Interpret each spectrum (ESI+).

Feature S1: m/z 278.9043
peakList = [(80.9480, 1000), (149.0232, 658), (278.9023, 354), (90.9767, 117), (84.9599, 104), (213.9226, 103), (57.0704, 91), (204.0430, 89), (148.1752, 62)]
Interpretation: Reads as inorganic or metal-containing ion. Confidence 0.80. Retention 0.3 min.

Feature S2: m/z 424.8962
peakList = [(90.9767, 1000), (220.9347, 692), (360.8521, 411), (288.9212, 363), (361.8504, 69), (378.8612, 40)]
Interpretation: Reads as inorganic or metal-containing ion. Confidence 0.80. Retention 0.3 min.

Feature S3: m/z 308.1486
peakList = [(192.1019, 1000, "C11H14NO2+"), (308.1475, 889, "precursor"), (290.1378, 128, "C16H20NO4+ loss of H2O"), (217.1081, 79, "C10H17O5+ loss of C6H5N"), (218.1162, 70, "C13H16NO2+ loss of C3H6O3"), (140.0680, 67), (228.0918, 54), (180.8872, 53), (59.0663, 53)]
Interpretation: Ion formula probably C16H22NO5+. Confidence 0.57. Retention 0.5 min.

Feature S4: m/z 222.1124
peakList = [(222.1125, 1000, "precursor"), (58.0655, 251, "C3H8N+"), (178.1232, 212, "C11H16NO+ loss of CO2"), (119.0491, 194, "C8H7O+"), (176.9800, 168), (199.9964, 155), (163.0390, 139, "C9H7O3+ loss of C3H9N"), (90.9765, 54), (135.0443, 54, "C8H7O2+ loss of C4H9NO"), (174.9847, 51), (91.0546, 50, "C7H7+"), (163.0991, 37), (149.0208, 35), (162.0542, 34, "C9H8NO2+ loss of C3H8O"), (194.9901, 34), (128.9456, 31), (97.8807, 28)]
Interpretation: Ion formula probably C12H16NO3+. Confidence 0.77. Retention 1.4 min.

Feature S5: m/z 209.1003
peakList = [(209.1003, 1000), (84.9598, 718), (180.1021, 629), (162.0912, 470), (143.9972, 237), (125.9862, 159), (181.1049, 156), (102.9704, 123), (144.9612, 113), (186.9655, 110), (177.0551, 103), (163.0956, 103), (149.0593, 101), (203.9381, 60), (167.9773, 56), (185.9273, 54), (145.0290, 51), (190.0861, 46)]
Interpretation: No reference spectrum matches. No confident formula. Retention 0.5 min.

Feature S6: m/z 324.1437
peakList = [(234.1124, 1000, "C13H16NO3+ loss of C3H6O3"), (164.1071, 518, "C10H14NO+"), (262.1436, 504, "C15H20NO3+ loss of CH2O3"), (280.1537, 272, "C15H22NO4+ loss of CO2"), (324.1440, 267, "precursor"), (216.1021, 180, "C13H14NO2+"), (235.1161, 83), (188.1072, 55, "C12H14NO+"), (233.1050, 34), (263.1460, 25), (190.1221, 24), (281.1577, 22)]
Interpretation: Ion formula probably C16H22NO6+. Confidence 0.63. Retention 0.8 min.

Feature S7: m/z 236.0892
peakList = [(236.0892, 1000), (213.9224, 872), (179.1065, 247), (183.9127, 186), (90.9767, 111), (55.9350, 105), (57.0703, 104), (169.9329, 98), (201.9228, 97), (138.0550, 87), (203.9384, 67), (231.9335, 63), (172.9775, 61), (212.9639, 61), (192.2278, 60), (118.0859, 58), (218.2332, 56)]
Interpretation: The ion is C10H15NNaO4+. This ion alone may not settle the call. Retention 1.7 min.

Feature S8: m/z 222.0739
peakList = [(222.0742, 1000, "precursor"), (119.0494, 259, "C8H7O+"), (58.0656, 207, "C3H8N+"), (199.9967, 203), (169.0496, 200, "C8H9O4+ loss of CH4NNa"), (163.0387, 173, "C9H7O3+ loss of H6NNaO"), (178.1227, 168), (176.9815, 160), (90.9768, 90), (91.0543, 82, "C7H7+"), (163.0993, 67), (163.0754, 45), (187.0593, 44), (153.9803, 41), (131.0330, 37, "C5H7O4+ loss of C4H6NNa"), (52.0414, 35)]
Interpretation: Ion formula probably C9H13NNaO4+. This ion alone may not settle the call. Confidence 0.78. Retention 0.6 min.

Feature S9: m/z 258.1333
peakList = [(198.1125, 1000, "C10H16NO3+ loss of C2H4O2"), (258.1335, 778, "precursor"), (240.1232, 373, "C12H18NO4+ loss of H2O"), (140.0684, 150), (214.0862, 134), (138.0912, 58, "C8H12NO+"), (214.1060, 57, "C10H16NO4+ loss of C2H4O"), (84.9598, 47), (75.9588, 41), (180.1017, 38), (66.8800, 36), (114.0555, 35), (199.1150, 35), (66.9840, 28)]
Interpretation: Likely formula C12H19NO5 ([M+H]+, ion C12H20NO5+). Confidence 0.73. Retention 0.5 min.

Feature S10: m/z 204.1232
peakList = [(168.1020, 1000, "C9H14NO2+ loss of 2 H2O"), (186.1125, 352, "C9H16NO3+ loss of H2O"), (204.1232, 252, "precursor"), (84.9598, 226), (180.9848, 119), (190.9967, 88), (128.9510, 86), (162.9737, 61), (169.1054, 57), (146.9614, 57), (102.9705, 43), (144.0660, 41, "C6H10NO3+ loss of C3H8O"), (126.0552, 37), (138.0552, 35), (145.0648, 33), (87.0442, 20)]
Interpretation: The ion is C9H18NO4+. This scan alone may not settle the call. Confidence 0.96. Retention 0.3 min.

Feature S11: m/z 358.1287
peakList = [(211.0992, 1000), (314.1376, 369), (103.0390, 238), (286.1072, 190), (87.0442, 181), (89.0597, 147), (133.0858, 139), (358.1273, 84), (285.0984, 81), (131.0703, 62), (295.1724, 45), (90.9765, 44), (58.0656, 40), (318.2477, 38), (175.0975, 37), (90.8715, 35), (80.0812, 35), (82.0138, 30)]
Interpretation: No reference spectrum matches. Formula candidates: C19H20NO6+ (score 0.74, explains 83%). Top candidate: [M+H]+ of C19H19NO6. Under C19H20NO6+: fragments: 314.1376 C18H20NO4+, 286.1072 C16H16NO4+, 133.0858 C6H13O3+, 131.0703 C6H11O3+, 103.0390 C4H7O3+, 89.0597 C4H9O2+, 87.0442 C4H7O2+. Precursor loses CO2 to 314.1376. Retention 2.3 min.

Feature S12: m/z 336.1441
peakList = [(336.1439, 1000, "precursor"), (262.1060, 192, "C14H16NO4+ loss of C3H6O2"), (289.0703, 29), (117.1825, 25), (56.7579, 21), (64.6407, 21)]
Interpretation: The ion is C17H22NO6+. This ion alone may not settle the call. Confidence 0.94. Retention 0.7 min.

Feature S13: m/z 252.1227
peakList = [(252.1229, 1000, "precursor"), (224.1282, 179, "C12H18NO3+ loss of CO"), (206.1175, 125, "C12H16NO2+ loss of CH2O2"), (192.1019, 59, "C11H14NO2+ loss of C2H4O2"), (176.1070, 56, "C11H14NO+ loss of C2H4O3"), (190.1228, 54, "C12H16NO+ loss of CH2O3"), (178.0863, 33, "C10H12NO2+ loss of C3H6O2"), (164.1068, 22, "C10H14NO+ loss of C3H4O3"), (175.0989, 16), (225.1315, 15), (216.1008, 14, "C13H14NO2+ loss of 2 H2O"), (200.9183, 9), (152.1070, 5)]
Interpretation: Likely formula C13H17NO4 ([M+H]+, ion C13H18NO4+). Confidence 0.87. Retention 1.2 min.

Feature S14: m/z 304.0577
peakList = [(260.0679, 1000, "C15H11NNaO2+ loss of CO2"), (232.0732, 741, "C14H11NNaO+ loss of C2O3"), (156.0114, 382), (253.8802, 311), (131.0452, 272), (90.9767, 114), (226.8931, 108), (108.0443, 104, "C6H6NO+"), (208.8832, 87), (197.8908, 84), (88.0155, 68, "C4H3NNa+")]
Interpretation: Ion formula probably C16H11NNaO4+. Confidence 0.57. Retention 0.5 min.
Candidates for C16H11NO4 [M+Na]+, with the chance of each: O=C(O)C(=O)N1c2ccccc2CC(=O)c2ccccc21 (in silico): 0.06 | O=C(O)C(=O)N1c2ccccc2C2OC2c2ccccc21 (in silico): 0.04 | none of these: 0.90

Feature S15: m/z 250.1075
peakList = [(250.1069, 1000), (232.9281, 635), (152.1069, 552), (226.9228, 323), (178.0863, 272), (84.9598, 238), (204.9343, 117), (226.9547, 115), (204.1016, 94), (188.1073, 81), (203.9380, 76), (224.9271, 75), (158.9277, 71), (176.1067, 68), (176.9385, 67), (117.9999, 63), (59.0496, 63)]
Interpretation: The ion is C13H16NO4+. This ion alone may not settle the call. Retention 0.7 min.

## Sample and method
Acquired on: Q Exactive
Preparation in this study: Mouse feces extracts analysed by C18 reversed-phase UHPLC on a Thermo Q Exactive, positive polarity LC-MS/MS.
Run type: standard
Dataset: SEED - Fpr1
